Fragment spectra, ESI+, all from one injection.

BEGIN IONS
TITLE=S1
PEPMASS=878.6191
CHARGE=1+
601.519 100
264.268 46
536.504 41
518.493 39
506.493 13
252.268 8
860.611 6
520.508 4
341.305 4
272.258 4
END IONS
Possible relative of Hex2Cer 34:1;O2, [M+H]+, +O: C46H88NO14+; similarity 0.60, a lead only. Retention time: 442 s. CE 22.5.

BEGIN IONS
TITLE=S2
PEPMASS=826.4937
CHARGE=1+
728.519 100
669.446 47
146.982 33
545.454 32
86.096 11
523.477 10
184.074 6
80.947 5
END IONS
Precursor loses H3PO4 to 728.519. Fragments with one fitting formula: 86.096 C5H12N+. Retention time: 459 s. CE 22.5.

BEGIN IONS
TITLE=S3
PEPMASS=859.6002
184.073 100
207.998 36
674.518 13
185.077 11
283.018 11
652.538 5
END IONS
Probably PC 42:8, C50H84NO8P, as [M+H]+. What was isolated is the M+1 isotope of that ion. Confidence 0.76. The spectrum may be mixed. Retention time: 465 s. CE 22.5.

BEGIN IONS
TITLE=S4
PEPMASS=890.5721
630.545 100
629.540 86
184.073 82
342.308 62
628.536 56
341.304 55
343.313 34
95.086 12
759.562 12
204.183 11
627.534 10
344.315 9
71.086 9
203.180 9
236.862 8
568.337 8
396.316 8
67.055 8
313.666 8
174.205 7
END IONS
Fragments with one fitting formula: 95.086 C7H11+, 71.086 C5H11+, 67.055 C5H7+. Retention time: 472 s. CE 22.5.

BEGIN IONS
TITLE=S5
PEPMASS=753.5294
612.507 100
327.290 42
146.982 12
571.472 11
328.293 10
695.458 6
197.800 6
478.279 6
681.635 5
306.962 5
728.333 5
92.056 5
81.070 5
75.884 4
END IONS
Ion formula probably C42H75NO8P+. What was isolated is the M+1 isotope of that ion. Confidence 0.64. Retention time: 477 s. CE 22.5.

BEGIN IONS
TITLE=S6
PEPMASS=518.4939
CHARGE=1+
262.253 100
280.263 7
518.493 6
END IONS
Tentatively the lipid Cer 34:2;O2 (C34H65NO3, [M+H-H2O]+). Confidence 0.53. Retention time: 478 s. CE 22.5.
Annotated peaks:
262.253 = C18H32N+
280.263 = C18H34NO+
518.493 = C34H64NO2+ (precursor)

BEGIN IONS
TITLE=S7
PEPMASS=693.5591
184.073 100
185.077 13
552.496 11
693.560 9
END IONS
Probably PC O-30:0, C38H78NO7P, as [M+H]+. What was isolated is the M+1 isotope of that ion. Confidence 0.71. Retention time: 494 s. CE 22.5.

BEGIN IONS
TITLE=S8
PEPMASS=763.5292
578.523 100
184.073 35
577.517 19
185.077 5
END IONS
Probably PS 34:1, C40H76NO10P, as [M+H]+. What was isolated is the M+1 isotope of that ion. Confidence 0.90. Retention time: 497 s. CE 22.5.

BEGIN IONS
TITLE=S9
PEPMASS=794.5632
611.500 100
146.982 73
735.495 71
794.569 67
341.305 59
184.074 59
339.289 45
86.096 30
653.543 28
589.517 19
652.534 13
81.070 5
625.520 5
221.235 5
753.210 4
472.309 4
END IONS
Ion formula probably C43H82NNaO8P+. Confidence 0.67. Retention time: 503 s. CE 22.5.
Annotated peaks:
81.070 = C6H9+
86.096 = C5H12N+
146.982 = C2H5NaO4P+
341.305 = C21H41O3+
735.495 = C40H73NaO8P+ (loss of C3H9N)
794.569 = C43H82NNaO8P+ (precursor)

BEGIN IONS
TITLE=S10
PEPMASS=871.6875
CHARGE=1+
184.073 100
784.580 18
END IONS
Ion formula probably C49H96N2O8P+. Retention time: 513 s. CE 22.5.
Annotated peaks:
184.073 = C5H15NO4P+
784.580 = C44H83NO8P+ (loss of C5H13N)

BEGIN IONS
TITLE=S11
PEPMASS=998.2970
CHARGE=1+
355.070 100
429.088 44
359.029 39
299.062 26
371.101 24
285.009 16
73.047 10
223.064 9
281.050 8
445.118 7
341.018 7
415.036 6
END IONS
Reads as siloxane background ion. Confidence 0.95. Retention time: 523 s. CE 22.5.

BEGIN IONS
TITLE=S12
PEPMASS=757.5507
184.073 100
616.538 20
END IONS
Ion formula probably C41H78N2O8P+. This ion alone may not settle the call. Confidence 0.82. The spectrum may be mixed. Retention time: 529 s. CE 22.5.
Annotated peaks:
184.073 = C5H15NO4P+

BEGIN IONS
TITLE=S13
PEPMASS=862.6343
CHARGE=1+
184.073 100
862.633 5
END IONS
Ion C50H89NO8P+, likely [M+H]+ of C50H88NO8P; structure open. A better scan would help confirm this. Confidence 0.75. Retention time: 531 s. CE 22.5.
Annotated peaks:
184.073 = C5H15NO4P+
862.633 = C50H89NO8P+ (precursor)

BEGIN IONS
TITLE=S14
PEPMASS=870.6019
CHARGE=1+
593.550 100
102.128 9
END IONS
Ion formula probably C49H86NNaO8P+. Retention time: 531 s. CE 22.5.
Annotated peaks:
102.128 = C6H16N+

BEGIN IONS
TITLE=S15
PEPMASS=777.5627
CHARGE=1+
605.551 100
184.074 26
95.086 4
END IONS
Ion formula probably C42H82O10P+. This ion alone may not settle the call. Confidence 0.73. Retention time: 532 s. CE 22.5.
Annotated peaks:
95.086 = C7H11+
184.074 = C9H12O4+•
605.551 = C39H73O4+

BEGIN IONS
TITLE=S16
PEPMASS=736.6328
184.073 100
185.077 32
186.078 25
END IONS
Tentative formulas, best first: C40H87N3O6P+ (95% of fragment height). Retention time: 537 s. CE 22.5.

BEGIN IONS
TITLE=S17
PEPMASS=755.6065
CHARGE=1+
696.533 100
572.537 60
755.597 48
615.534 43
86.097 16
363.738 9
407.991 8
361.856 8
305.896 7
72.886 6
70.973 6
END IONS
Probably SM 36:0;O2, C41H85N2O6P, as [M+Na]+. This ion alone may not settle the call. Confidence 0.80. Retention time: 538 s. CE 22.5.
Annotated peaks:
86.097 = C5H12N+
696.533 = C38H76NNaO6P+ (loss of C3H9N)
755.597 = C41H85N2NaO6P+ (precursor)

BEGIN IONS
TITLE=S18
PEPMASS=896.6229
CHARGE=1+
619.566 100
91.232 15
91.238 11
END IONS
Ion C46H91NO13P+, likely [M+NH4]+ of C46H87O13P; structure open. Likely class: Glycerophospholipids. Confidence 0.72. Retention time: 545 s. CE 22.5.
Annotated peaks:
619.566 = C40H75O4+

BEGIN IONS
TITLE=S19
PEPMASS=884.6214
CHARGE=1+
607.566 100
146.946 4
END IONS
Ion C45H91NO13P+, likely [M+NH4]+ of C45H87O13P; structure open. Confidence 0.81. Retention time: 568 s. CE 22.5.
Annotated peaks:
607.566 = C39H75O4+

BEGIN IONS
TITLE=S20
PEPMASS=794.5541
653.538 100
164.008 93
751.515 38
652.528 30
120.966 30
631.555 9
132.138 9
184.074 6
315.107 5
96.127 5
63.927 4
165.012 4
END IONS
Precursor loses C2H8NO4P to 653.538. Fragments with one fitting formula: 132.138 C7H18NO+. Retention time: 582 s. CE 22.5.

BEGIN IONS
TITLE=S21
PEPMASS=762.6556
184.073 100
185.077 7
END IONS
Probably SM 38:0;O2, C43H89N2O6P, as [M+H]+. What was isolated is the M+1 isotope of that ion. Confidence 0.83. The spectrum may be mixed. Retention time: 590 s. CE 22.5.

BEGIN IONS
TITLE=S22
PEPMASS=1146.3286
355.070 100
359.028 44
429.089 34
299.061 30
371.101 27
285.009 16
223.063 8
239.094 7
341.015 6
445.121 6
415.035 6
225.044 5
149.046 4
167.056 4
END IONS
Reads as siloxane background ion. Confidence 0.95. Retention time: 601 s. CE 22.5.

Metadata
Sample origin: Homo sapiens
Acquired on: Thermo Q Exactive Orbitrap
Run details: method: Reversed phase; Acquity CSH C18 (100 x 2.1mm, 1.7um); material: HepG2 cells; treatment: desaturase inhibitor; time: 24 h; strain: HepG2; variable: SDC_i
Dataset: Monophasic lipidomics extraction in cancer cell line
Accession: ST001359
